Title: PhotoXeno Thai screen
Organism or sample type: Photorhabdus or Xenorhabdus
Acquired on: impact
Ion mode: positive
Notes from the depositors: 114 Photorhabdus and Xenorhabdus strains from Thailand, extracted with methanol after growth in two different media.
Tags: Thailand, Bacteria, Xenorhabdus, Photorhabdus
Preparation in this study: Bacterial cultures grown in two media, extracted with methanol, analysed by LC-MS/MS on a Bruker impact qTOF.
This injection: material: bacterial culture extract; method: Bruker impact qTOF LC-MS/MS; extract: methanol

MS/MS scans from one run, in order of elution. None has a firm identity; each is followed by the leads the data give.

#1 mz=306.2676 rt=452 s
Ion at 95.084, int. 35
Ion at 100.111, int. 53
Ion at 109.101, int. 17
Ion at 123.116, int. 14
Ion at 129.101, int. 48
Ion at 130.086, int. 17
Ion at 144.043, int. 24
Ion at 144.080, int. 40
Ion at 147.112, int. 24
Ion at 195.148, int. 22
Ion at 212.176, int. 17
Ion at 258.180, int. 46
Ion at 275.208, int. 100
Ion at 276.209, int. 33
By mass alone: 100.111 C6H14N+.

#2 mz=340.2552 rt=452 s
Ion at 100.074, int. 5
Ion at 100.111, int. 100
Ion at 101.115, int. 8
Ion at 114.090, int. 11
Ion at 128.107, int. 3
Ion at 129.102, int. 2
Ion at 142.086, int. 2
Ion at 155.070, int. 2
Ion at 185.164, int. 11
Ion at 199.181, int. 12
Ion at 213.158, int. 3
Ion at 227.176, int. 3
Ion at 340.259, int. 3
Ion formula probably C18H34N3O3+. May be an in-source fragment.

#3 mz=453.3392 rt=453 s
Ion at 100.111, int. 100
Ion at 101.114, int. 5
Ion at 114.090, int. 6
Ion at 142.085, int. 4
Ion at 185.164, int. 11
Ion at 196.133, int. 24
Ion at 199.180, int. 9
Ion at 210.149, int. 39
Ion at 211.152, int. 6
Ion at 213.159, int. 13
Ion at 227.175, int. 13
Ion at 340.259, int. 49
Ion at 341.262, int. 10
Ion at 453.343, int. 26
By mass alone: 100.111 C6H14N+. Tentative formulas, best first: C24H45N4O4+ (91% of fragment height).

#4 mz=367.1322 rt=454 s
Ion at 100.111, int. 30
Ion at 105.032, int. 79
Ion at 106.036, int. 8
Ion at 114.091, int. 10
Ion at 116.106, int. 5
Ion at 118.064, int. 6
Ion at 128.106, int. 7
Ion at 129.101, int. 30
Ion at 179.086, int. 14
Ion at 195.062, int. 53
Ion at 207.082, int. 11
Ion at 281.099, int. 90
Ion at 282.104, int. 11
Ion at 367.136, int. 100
By mass alone: 100.111 C6H14N+.

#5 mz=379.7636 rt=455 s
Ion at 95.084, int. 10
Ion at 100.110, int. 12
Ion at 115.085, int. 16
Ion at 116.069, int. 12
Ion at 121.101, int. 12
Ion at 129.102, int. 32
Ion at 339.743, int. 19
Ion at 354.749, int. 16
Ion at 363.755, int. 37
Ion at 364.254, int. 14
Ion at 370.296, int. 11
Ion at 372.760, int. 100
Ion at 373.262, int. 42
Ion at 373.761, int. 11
By mass alone: 121.101 C9H13+, 116.069 C5H10NO2+, 115.085 C5H11N2O+, 100.110 C6H14N+.

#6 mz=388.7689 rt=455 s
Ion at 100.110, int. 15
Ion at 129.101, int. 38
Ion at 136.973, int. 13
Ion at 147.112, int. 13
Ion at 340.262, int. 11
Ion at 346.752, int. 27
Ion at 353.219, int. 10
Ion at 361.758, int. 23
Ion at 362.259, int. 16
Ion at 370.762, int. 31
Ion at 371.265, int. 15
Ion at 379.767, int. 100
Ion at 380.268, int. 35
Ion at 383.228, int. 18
Mass differences fit HCN to 361.758. By mass alone: 100.110 C6H14N+.

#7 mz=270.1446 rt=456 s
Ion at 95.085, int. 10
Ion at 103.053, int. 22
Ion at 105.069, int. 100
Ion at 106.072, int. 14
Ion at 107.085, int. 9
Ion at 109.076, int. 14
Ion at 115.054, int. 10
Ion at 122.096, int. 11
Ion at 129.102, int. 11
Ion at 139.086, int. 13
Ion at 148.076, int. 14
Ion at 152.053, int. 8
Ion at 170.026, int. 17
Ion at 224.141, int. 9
By mass alone: 122.096 C8H12N+. Tentative formulas, best first: C12H20N3O4+ (71% of fragment height).

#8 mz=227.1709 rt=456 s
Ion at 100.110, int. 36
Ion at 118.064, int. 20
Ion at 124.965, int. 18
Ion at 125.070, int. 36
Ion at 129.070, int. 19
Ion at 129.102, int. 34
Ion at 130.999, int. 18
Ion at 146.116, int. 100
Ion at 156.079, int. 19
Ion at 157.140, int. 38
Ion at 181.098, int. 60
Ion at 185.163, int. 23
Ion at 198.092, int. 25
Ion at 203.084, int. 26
By mass alone: 100.110 C6H14N+.

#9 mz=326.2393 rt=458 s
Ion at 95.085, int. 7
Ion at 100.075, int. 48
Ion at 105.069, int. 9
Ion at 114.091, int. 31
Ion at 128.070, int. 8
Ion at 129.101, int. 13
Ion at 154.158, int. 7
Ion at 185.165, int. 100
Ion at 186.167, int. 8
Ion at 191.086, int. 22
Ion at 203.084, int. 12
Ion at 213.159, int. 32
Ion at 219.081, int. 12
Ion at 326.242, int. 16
Ion formula probably C17H32N3O3+. May be an in-source fragment.

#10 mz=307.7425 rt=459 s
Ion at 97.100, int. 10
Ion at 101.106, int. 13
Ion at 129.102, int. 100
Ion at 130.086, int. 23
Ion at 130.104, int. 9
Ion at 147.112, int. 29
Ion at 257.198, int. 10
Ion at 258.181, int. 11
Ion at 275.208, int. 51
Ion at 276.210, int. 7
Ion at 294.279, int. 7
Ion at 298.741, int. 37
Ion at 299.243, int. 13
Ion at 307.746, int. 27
By mass alone: 101.106 C5H13N2+, 97.100 C7H13+.

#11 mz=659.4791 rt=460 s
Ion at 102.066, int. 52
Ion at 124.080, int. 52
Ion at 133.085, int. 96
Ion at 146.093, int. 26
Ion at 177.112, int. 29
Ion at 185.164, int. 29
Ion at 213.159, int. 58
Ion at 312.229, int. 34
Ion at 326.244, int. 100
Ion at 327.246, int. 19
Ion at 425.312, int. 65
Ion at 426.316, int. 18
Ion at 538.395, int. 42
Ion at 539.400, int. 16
Assigned ions: 213.159 C11H21N2O2+, 185.164 C10H21N2O+, 102.066 C3H8N3O+. [M+H]+ of C36H62N6O5; a weak lead is Rhabdopeptide L, CNC(C(=O)NC(C(=O)NC(C(=O)N(C)C(C(=O)N(C)C(C(=O)NCCc1ccccc1)C(C)C)C(C)C)C(C)C)C(C)C)C(C)C or something close to it. Class: Carboxylic acids and derivatives.
Structure candidates for C36H62N6O5 [M+H]+, most likely first: Rhabdopeptide N, CNC(C(=O)NC(C(=O)N(C)C(C(=O)NC(C(=O)N(C)C(C(=O)NCCc1ccccc1)C(C)C)C(C)C)C(C)C)C(C)C)C(C)C: 0.07; Rhabdopeptide L, CNC(C(=O)NC(C(=O)NC(C(=O)N(C)C(C(=O)N(C)C(C(=O)NCCc1ccccc1)C(C)C)C(C)C)C(C)C)C(C)C)C(C)C: 0.04; something else: 0.89

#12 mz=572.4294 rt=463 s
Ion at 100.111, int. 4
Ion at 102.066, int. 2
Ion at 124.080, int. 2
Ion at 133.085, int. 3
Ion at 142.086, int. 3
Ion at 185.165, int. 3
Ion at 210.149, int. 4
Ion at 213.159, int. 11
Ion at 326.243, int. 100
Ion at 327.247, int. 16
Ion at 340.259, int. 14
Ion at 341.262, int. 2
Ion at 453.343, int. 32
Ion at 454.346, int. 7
Ion formula probably C29H56N5O6+. What was isolated is the M+2 isotope of that ion.

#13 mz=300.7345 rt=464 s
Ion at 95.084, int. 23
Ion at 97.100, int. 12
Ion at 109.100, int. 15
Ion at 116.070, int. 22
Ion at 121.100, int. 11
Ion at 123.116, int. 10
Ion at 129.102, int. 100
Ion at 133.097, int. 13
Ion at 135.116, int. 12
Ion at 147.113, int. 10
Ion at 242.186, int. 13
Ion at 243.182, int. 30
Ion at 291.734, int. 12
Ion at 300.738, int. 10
By mass alone: 97.100 C7H13+.

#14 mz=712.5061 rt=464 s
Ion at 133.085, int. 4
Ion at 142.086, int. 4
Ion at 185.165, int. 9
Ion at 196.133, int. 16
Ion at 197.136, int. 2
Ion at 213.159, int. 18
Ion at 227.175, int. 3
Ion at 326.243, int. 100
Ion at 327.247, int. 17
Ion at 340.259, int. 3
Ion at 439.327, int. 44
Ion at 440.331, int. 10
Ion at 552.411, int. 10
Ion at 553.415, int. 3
[M+H]+ of C39H65N7O5; a weak lead is Rhabdopeptide J, CNC(C(=O)NC(C(=O)N(C)C(C(=O)N(C)C(C(=O)N(C)C(C(=O)NCCc1c[nH]c2ccccc12)C(C)C)C(C)C)C(C)C)C(C)C)C(C)C or something close to it. Class: Carboxylic acids and derivatives.
Structure candidates for C39H65N7O5 [M+H]+, most likely first: Rhabdopeptide J, CNC(C(=O)NC(C(=O)N(C)C(C(=O)N(C)C(C(=O)N(C)C(C(=O)NCCc1c[nH]c2ccccc12)C(C)C)C(C)C)C(C)C)C(C)C)C(C)C: 0.37; CC(C)C(N)C(=O)N(C)C(C(=O)N(C)C(C(=O)N(C)C(C(=O)N(C)C(C(=O)NCCc1c[nH]c2ccccc12)C(C)C)C(C)C)C(C)C)C(C)C (in silico): 0.03; something else: 0.60

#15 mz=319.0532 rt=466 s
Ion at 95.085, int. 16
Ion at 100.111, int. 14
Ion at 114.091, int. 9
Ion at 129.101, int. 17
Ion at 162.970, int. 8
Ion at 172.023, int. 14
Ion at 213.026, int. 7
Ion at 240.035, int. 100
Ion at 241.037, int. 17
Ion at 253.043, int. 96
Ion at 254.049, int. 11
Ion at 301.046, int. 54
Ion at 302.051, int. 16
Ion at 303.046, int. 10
By mass alone: 100.111 C6H14N+. Tentative formulas, best first: C15H15N2O2S2+ (84% of fragment height); C9H16N2NaO7S+ (90% of fragment height).

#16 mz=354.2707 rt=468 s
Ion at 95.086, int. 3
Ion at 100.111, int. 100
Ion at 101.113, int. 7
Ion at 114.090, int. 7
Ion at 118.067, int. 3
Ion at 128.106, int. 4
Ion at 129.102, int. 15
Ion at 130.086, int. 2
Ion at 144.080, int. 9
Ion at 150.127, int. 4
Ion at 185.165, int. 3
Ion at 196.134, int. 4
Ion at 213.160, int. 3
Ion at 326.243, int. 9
Ion formula probably C19H36N3O3+. May be an in-source fragment.

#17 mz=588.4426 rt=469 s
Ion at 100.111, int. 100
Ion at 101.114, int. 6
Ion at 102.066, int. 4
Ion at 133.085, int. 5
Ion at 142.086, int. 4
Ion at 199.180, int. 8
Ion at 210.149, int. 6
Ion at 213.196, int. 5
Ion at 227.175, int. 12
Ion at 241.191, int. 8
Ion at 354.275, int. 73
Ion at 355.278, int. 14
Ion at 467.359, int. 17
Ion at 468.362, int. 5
[M+H]+ of C33H57N5O4; a weak lead is CNC(C(=O)N(C)C(CC(C)C)C(=O)N(C)C(C(=O)N(C)C(C(=O)NCCc1ccccc1)C(C)C)C(C)C)C(C)C or something close to it. Class: Carboxylic acids and derivatives.

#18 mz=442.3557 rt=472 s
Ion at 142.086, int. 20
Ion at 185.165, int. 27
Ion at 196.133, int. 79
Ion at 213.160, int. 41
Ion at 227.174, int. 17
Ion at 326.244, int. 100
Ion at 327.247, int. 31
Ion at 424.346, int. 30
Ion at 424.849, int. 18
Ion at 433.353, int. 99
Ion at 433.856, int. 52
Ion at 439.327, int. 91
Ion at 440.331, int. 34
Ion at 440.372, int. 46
Mass differences fit H2O to 424.346.

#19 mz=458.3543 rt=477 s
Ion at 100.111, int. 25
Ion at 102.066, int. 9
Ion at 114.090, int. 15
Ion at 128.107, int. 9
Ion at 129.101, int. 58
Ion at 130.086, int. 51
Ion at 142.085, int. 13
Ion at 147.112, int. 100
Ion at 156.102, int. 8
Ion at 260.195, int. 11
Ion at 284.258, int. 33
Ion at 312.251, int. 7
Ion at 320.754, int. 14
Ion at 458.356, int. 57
Fragment formulas: 147.112 C6H15N2O2+, 130.086 C6H12NO2+, 129.101 C6H13N2O+. C24H48N3O5+; most likely C24H47N3O5 as [M+H]+. No structure assigned.
Structure candidates for C24H47N3O5 [M+H]+, most likely first: CCCCCCCCCC(O)CC(=O)NC(C(=O)NC(CCCCN)C(=O)O)C(C)CC (in silico): 0.09; CCCCCCCCCC(O)CC(=O)NC(CC(C)C)C(=O)NC(CCCCN)C(=O)O (in silico): 0.06; something else: 0.85

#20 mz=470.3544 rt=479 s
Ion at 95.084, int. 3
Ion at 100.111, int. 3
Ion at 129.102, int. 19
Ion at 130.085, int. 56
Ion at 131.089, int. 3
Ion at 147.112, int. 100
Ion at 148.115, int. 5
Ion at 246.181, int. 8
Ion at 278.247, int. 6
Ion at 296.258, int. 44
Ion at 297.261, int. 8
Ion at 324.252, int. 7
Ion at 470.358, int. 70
Ion formula probably C25H48N3O5+.

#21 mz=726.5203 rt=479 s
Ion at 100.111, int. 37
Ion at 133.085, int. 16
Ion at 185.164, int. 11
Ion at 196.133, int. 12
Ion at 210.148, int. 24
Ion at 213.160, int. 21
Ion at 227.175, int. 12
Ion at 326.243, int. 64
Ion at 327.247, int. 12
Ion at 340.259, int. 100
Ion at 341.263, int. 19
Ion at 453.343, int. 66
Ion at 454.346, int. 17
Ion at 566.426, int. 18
C40H68N7O5+; most likely C40H67N7O5 as [M+H]+. No structure assigned.

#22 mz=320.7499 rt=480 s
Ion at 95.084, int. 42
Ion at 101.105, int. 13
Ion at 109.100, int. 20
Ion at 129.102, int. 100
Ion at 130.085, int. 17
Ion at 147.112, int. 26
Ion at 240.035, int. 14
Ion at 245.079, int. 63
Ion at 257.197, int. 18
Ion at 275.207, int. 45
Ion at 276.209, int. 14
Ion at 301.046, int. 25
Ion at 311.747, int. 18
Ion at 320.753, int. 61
By mass alone: 101.105 C5H13N2+.

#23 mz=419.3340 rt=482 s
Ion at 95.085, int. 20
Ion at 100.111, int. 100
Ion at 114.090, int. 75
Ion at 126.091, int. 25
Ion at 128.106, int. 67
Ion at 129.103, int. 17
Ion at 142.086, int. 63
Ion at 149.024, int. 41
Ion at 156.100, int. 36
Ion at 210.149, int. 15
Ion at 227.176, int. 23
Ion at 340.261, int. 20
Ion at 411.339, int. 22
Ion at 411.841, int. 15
By mass alone: 129.103 C6H13N2O+, 100.111 C6H14N+. Tentative formulas, best first: C24H43N4O2+ (81% of fragment height).

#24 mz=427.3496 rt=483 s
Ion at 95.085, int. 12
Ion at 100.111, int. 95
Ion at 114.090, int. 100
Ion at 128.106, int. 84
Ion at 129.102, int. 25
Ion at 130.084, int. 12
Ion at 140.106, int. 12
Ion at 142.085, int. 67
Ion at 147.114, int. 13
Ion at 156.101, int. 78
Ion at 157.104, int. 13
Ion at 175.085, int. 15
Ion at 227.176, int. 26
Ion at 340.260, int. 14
Tentative formulas, best first: C24H47N2O4+ (90% of fragment height). If right, neutral C24H46N2O4, [M+H]+. Under C24H47N2O4+: fragments: 156.101 C8H14NO2+, 128.106 C7H14NO+, 114.090 C6H12NO+, 100.111 C6H14N+.

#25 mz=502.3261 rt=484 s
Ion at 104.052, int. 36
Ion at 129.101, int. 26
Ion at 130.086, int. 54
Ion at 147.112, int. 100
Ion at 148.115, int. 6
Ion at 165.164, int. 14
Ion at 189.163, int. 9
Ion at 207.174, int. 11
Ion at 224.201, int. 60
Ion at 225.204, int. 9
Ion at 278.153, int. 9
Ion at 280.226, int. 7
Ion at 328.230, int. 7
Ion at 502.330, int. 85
C25H48N3O5S+; most likely C25H47N3O5S as [M+H]+. No structure assigned. Class: Carboxylic acids and derivatives.
Structure candidates for C25H47N3O5S [M+H]+, most likely first: CCCCC=CCCCCCC(O)CC(=O)NC(CCSC)C(=O)NC(CCCCN)C(=O)O (in silico): 0.10; something else: 0.90

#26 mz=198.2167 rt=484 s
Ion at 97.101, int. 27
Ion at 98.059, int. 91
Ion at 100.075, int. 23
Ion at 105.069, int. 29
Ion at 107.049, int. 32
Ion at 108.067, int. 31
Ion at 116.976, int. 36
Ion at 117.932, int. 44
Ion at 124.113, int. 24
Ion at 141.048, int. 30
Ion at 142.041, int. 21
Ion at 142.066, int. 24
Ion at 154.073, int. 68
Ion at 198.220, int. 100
No annotation.

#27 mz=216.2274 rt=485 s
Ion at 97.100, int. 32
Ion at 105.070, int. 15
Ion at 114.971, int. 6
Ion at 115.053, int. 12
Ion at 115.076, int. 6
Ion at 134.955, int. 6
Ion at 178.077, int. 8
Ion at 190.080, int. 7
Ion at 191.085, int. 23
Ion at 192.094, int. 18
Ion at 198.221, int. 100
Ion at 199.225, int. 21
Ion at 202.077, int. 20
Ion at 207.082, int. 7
No annotation.

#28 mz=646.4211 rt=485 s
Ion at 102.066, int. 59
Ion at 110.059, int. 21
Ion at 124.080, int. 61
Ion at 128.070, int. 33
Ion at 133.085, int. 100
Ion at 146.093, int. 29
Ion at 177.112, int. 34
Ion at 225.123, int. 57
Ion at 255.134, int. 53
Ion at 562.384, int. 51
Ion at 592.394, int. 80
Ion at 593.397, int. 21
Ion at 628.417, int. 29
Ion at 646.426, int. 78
Mass differences fit H2O to 628.417, 3 H2O to 592.394.

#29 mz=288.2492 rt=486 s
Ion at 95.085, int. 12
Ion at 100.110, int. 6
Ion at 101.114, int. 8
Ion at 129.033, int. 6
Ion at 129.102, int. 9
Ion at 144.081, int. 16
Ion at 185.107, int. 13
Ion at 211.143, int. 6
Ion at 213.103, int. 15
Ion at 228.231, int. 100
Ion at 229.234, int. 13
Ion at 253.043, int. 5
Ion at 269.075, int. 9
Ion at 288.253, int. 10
Ion formula probably C16H34NO3+. This scan alone may not settle the call.
